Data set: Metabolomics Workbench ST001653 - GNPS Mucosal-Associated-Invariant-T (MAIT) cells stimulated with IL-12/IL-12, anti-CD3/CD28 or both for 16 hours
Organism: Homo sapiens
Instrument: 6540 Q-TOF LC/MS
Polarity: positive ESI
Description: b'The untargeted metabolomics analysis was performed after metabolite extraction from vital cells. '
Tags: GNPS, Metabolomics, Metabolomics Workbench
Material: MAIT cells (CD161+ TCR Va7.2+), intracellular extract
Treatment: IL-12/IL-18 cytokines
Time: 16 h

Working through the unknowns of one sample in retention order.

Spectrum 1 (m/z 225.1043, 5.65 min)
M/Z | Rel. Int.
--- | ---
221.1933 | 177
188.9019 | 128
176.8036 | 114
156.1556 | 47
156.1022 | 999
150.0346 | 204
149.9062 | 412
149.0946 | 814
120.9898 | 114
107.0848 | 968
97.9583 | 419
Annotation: Low-mass fragments fit 107.0848 C8H11+.

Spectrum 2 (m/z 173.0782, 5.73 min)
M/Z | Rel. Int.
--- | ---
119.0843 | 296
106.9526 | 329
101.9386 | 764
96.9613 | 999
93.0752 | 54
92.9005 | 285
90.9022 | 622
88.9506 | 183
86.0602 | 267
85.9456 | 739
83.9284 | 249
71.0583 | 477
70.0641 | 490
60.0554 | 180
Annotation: Reads as inorganic or metal-containing ion. A better scan would help confirm this. Confidence 0.78.

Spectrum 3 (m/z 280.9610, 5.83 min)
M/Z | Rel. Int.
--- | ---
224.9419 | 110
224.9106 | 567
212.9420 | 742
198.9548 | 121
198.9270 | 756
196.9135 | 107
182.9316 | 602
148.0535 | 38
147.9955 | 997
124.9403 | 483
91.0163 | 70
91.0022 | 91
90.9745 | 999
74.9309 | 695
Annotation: Reads as inorganic or metal-containing ion. Confidence 0.65.

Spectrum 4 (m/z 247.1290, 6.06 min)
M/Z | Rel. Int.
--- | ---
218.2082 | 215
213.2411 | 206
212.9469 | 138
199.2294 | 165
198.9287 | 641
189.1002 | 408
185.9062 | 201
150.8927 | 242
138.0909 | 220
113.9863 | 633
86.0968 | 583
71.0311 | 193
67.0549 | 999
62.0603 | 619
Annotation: Low-mass fragments fit 86.0968 C5H12N+, 67.0549 C5H7+, 62.0603 C2H8NO+. Often a marker: 86.0968 (leucine or isoleucine immonium); isomers are possible.

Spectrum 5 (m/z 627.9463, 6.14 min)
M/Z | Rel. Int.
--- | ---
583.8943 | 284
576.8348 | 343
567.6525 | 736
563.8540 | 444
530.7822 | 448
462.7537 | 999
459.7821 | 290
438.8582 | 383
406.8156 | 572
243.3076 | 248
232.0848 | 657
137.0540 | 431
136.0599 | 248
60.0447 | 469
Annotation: Reads as inorganic or metal-containing ion. Confidence 0.65.

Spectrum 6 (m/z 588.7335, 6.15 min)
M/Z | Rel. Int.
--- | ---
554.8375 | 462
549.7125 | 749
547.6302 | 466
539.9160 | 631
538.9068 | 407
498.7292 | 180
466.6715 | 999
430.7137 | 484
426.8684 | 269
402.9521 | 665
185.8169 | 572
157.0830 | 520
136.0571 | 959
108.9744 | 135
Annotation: Reads as inorganic or metal-containing ion. Confidence 0.65.

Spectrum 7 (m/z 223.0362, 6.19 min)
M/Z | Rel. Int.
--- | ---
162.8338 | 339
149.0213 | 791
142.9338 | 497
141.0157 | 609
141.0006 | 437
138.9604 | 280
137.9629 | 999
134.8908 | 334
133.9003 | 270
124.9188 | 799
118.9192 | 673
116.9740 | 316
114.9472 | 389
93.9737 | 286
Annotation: Reads as inorganic or metal-containing ion. Confidence 0.65.

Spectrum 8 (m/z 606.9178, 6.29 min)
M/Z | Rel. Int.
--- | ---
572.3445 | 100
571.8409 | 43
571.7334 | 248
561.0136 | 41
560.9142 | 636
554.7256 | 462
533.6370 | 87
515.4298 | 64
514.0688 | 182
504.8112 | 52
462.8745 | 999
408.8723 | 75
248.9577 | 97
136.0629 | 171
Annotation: Reads as inorganic or metal-containing ion. Confidence 0.65.

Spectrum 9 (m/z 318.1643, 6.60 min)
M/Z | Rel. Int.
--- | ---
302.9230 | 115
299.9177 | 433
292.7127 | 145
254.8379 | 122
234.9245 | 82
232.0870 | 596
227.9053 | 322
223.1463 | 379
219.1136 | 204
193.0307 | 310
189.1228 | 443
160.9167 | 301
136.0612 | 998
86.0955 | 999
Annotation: Mass differences fit C5H7NO3 to 189.1228. Low-mass fragments fit 86.0955 C5H12N+. Often a marker: 86.0955 (leucine or isoleucine immonium); isomers are possible.

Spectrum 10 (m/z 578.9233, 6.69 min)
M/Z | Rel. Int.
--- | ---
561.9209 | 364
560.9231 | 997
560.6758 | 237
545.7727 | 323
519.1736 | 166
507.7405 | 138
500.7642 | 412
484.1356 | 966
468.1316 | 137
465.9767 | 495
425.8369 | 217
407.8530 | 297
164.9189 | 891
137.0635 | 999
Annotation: Reads as inorganic or metal-containing ion. Confidence 0.65.

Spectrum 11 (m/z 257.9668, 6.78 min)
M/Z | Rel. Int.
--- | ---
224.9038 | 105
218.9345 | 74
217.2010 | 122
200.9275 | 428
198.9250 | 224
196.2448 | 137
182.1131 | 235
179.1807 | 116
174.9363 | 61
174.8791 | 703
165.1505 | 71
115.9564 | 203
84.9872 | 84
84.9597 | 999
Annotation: Reads as inorganic or metal-containing ion. Confidence 0.65.

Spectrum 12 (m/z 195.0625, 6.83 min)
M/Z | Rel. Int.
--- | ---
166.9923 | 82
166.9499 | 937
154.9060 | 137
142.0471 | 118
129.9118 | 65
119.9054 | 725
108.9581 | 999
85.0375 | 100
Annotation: Ion formula probably C6H7N6O2+. Some main peaks are unassigned, so the spectrum may be mixed.

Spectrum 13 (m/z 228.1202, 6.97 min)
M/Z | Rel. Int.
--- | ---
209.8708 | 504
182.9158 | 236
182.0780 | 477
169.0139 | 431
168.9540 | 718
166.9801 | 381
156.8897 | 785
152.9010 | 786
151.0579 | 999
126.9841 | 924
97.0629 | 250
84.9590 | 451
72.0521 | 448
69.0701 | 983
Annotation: Mass differences fit C2H6O to 182.0780. Low-mass fragments fit 69.0701 C5H9+.

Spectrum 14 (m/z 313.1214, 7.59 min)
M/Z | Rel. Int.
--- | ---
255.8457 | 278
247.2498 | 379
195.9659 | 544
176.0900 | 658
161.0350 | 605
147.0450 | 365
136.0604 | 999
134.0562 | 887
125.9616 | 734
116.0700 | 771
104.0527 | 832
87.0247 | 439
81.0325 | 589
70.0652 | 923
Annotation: Ion formula probably C14H21N2O4S+. Class: Carboxylic acids and derivatives. Confidence 0.60.
Ranked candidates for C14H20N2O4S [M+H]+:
Penicillin F, CCC=CCC(=O)NC1C(=O)N2C1SC(C)(C)C2C(=O)O (0.14)
not listed (0.86)
Annotated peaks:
70.0652: C4H8N+
81.0325: C5H5O+
104.0527: C4H10NS+
116.0700: C5H10NO2+
136.0604: C4H10NO4+
161.0350: C8H5N2O2+

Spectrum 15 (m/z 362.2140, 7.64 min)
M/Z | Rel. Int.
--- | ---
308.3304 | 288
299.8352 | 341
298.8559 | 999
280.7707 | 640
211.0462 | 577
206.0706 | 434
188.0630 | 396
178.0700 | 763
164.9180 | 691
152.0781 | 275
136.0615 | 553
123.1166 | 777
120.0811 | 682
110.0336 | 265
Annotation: Low-mass fragments fit 123.1166 C9H15+, 120.0811 C8H10N+. Often a marker: 120.0811 (phenylalanine immonium); isomers are possible.
